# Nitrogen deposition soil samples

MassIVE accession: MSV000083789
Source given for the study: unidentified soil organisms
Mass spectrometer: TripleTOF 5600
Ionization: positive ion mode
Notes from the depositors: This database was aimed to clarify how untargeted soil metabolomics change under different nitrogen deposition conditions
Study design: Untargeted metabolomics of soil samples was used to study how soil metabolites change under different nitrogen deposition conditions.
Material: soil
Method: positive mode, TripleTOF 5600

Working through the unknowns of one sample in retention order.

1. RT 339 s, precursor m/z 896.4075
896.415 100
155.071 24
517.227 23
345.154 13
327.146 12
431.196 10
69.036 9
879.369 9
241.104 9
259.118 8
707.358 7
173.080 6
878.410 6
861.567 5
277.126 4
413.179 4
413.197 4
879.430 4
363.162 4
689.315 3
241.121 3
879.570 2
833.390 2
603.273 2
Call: Tentative composition C40H66NO21+. This scan alone may not settle the call.
Peak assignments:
- 896.415 precursor
- 878.410 C40H64NO20+ (loss of H2O)
- 689.315 C25H53O21+
- 517.227 C24H37O12+
- 413.197 C24H29O6+
- 345.154 C16H25O8+
- 277.126 C12H21O7+
- 259.118 C12H19O6+
- 241.121 C16H17O2+
- 173.080 C8H13O4+
- 155.071 C8H11O3+

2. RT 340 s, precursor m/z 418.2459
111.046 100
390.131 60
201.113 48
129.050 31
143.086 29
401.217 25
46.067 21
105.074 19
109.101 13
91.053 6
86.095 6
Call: [M+NH4]+ of C20H32O8, probably (AA-BD)2 cylic, O=C1CCCCC(=O)OCCCCOC(=O)CCCCC(=O)OCCCCO1.
Peak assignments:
- 401.217 C20H33O8+ (loss of NH3)
- 201.113 C10H17O4+
- 143.086 C11H11+
- 111.046 C6H7O2+
- 109.101 C8H13+
Ranked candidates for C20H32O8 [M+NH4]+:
- (AA-BD)2 cylic, O=C1CCCCC(=O)OCCCCOC(=O)CCCCC(=O)OCCCCO1, p=84%
- something else, p=16%

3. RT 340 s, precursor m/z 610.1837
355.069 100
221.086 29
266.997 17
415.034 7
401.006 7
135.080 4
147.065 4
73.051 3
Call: Likely siloxane background ion.

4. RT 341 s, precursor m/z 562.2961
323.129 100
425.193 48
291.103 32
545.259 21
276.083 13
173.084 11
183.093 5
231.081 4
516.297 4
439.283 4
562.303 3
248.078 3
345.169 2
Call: Tentative composition C30H44NO9+. Much of the strong signal is not assigned to this ion.

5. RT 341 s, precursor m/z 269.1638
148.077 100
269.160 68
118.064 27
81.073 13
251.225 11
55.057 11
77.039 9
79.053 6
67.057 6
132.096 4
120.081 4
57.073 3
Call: Ranked ion formulas (unconfirmed): C17H21N2O+ (score 0.83, explains 58%). The first would be C17H20N2O as [M+H]+. If C17H21N2O+: fragment formulas: 148.077 C9H10NO+, 118.064 C8H8N+, 79.053 C6H7+, 77.039 C6H5+. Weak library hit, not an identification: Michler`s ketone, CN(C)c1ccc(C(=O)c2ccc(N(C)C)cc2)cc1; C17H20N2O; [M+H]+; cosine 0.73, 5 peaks.

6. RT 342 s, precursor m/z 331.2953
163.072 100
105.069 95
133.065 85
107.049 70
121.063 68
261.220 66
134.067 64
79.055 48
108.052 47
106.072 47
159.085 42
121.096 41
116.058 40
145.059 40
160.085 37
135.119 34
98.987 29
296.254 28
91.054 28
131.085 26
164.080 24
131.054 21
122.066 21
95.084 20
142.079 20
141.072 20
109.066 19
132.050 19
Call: Ion formula C18H39N2O3+; adduct and structure open. This ion alone may not settle the call.
Peak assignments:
- 261.220 C13H29N2O3+ (loss of C5H10)
- 133.065 C9H9O+
- 131.085 C10H11+
- 121.096 C4H13N2O2+
- 121.063 C3H9N2O3+
- 109.066 C7H9O+
- 107.049 C7H7O+
- 105.069 C8H9+
- 91.054 C7H7+
- 79.055 C6H7+

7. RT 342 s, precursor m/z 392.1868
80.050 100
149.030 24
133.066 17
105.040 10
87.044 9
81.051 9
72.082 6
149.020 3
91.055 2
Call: By mass alone: 87.044 C4H7O2+, 80.050 C5H6N+, 72.082 C4H10N+.

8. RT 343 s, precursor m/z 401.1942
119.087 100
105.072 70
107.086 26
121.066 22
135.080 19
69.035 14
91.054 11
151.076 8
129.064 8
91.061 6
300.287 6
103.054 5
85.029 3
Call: [M+H]+ of C23H28O6; a weak lead is CCc1ccc(C2OC3COC(c4ccc(C)cc4)OC3C(C(O)CO)O2)cc1 or something close to it.
Peak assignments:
- 151.076 C9H11O2+
- 135.080 C9H11O+
- 121.066 C8H9O+
- 119.087 C9H11+
- 107.086 C8H11+
- 103.054 C8H7+
- 91.054 C7H7+
- 69.035 C4H5O+
Ranked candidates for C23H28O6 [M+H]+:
- CCc1ccc(C2OC3COC(c4ccc(C)cc4)OC3C(C(O)CO)O2)cc1, p=18%
- CCc1ccc(C2OCC3OC(c4ccc(C)cc4)OC(C(O)CO)C3O2)cc1, p=13%
- Cc1ccc(C2OCC3OC(c4ccc(C)c(C)c4)OC(C(O)CO)C3O2)cc1, p=10%
- Cc1ccc(C2OC3COC(c4ccc(C)c(C)c4)OC3C(C(O)CO)O2)cc1, p=6%
- something else, p=53%

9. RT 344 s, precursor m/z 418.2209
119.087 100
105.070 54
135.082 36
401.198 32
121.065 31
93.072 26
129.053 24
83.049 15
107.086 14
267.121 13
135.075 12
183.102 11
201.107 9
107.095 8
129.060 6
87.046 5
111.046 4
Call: Likely formula C23H28O6 ([M+NH4]+, ion C23H32NO6+).
Peak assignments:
- 401.198 C23H29O6+ (loss of NH3)
- 267.121 C14H19O5+
- 183.102 C10H15O3+
- 121.065 C8H9O+
- 119.087 C9H11+
- 107.086 C8H11+
- 105.070 C8H9+
- 93.072 C7H9+
- 87.046 C4H7O2+
- 83.049 C5H7O+
Ranked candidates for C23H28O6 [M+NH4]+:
- Cc1ccc(C2OCC3OC(c4ccc(C)c(C)c4)OC(C(O)CO)C3O2)cc1, p=9%
- CCc1ccc(C2OC3COC(c4ccc(C)cc4)OC3C(C(O)CO)O2)cc1, p=6%
- Cc1ccc(C2OC3COC(c4ccc(C)c(C)c4)OC3C(C(O)CO)O2)cc1, p=4%
- CCc1ccc(C2OCC3OC(c4ccc(C)cc4)OC(C(O)CO)C3O2)cc1, p=3%
- something else, p=78%

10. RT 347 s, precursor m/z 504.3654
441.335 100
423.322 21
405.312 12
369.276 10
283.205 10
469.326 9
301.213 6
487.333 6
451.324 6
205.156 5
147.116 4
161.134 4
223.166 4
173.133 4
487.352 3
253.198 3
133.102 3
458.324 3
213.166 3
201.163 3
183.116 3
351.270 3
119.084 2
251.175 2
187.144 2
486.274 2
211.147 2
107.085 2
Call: Tentative composition C30H50NO5+.
Peak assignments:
- 451.324 C30H43O3+ (loss of 2 H2O + NH3)
- 441.335 C29H45O3+ (loss of CH5NO2)
- 405.312 C29H41O+ (loss of CH9NO4)
- 283.205 C20H27O+
- 147.116 C11H15+

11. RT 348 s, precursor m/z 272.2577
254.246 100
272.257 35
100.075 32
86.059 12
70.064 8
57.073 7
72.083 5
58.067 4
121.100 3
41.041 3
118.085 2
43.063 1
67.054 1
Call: Tentative composition C16H34NO2+. May be an in-source fragment.

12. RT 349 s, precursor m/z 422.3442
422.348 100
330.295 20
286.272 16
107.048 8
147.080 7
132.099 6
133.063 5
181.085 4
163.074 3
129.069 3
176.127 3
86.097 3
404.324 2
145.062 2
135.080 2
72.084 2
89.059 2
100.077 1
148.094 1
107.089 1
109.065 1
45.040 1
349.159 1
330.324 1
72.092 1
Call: By mass alone: 100.077 C5H10NO+, 89.059 C4H9O2+, 86.097 C5H12N+.

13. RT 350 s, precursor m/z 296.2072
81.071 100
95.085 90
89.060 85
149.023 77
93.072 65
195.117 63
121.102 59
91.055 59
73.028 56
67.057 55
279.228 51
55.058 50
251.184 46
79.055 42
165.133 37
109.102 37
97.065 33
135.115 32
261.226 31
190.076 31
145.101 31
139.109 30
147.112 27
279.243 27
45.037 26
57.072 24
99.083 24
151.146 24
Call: By mass alone: 147.112 C6H15N2O2+, 121.102 C9H13+, 109.102 C8H13+, 93.072 C7H9+, 91.055 C7H7+, 89.060 C4H9O2+, 81.071 C6H9+, 79.055 C6H7+, 73.028 C3H5O2+. Possible markers: 91.055 (benzyl or tropylium), 89.060 (polyethylene glycol unit). Ranked ion formulas (unconfirmed): C13H30NO6+ (score 0.32, explains 64%).

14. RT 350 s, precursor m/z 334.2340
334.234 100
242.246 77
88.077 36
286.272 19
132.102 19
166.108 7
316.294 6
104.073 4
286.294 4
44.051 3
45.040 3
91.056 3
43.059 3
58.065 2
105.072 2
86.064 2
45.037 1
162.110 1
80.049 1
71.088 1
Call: Tentative composition C18H33NNaO3+. This ion alone may not settle the call.
Peak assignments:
- 334.234 precursor
- 242.246 C15H32NO+ (loss of C3HNaO2)
- 132.102 C6H14NO2+
- 88.077 C4H10NO+
- 44.051 C2H6N+

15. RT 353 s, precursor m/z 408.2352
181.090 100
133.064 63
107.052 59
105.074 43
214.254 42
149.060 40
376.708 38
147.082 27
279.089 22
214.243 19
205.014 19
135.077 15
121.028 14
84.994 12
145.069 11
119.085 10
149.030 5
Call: Tentative composition C22H34NO6+. This scan alone may not settle the call.
Peak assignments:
- 279.089 C14H15O6+
- 149.060 C9H9O2+
- 147.082 C10H11O+
- 133.064 C9H9O+
- 121.028 C7H5O2+
- 119.085 C9H11+

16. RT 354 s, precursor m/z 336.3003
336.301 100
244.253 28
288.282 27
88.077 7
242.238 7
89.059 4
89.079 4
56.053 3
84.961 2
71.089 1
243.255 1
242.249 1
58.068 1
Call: By mass alone: 89.059 C4H9O2+, 88.077 C4H10NO+.

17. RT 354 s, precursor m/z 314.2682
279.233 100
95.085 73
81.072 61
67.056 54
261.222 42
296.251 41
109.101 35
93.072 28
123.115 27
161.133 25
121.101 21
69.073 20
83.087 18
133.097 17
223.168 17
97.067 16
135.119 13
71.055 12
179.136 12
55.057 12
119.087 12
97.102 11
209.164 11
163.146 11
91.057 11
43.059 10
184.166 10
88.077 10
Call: Tentative composition C18H36NO3+. This scan alone may not settle the call. Much of the strong signal is not assigned to this ion.

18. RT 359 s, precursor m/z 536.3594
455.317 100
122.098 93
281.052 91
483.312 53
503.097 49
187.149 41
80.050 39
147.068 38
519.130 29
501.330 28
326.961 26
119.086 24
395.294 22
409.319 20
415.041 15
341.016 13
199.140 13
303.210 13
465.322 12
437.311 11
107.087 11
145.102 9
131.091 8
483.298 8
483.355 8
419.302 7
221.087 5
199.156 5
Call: Tentative composition C30H50NO7+.
Peak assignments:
- 483.312 C30H43O5+ (loss of 2 H2O + NH3)
- 465.322 C27H45O6+ (loss of C3H5NO)
- 455.317 C29H43O4+ (loss of CH7NO3)
- 419.302 C22H43O7+
- 395.294 C27H39O2+
- 187.149 C14H19+
- 145.102 C11H13+
- 119.086 C9H11+
- 107.087 C8H11+

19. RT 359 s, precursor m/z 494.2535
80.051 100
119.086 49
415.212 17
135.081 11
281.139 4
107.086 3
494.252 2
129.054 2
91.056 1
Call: By mass alone: 119.086 C9H11+, 80.051 C5H6N+. Ranked ion formulas (unconfirmed): C29H36NO6+ (score 0.37, explains 96%); C22H41NO9P+ (score 0.10, explains 100%).
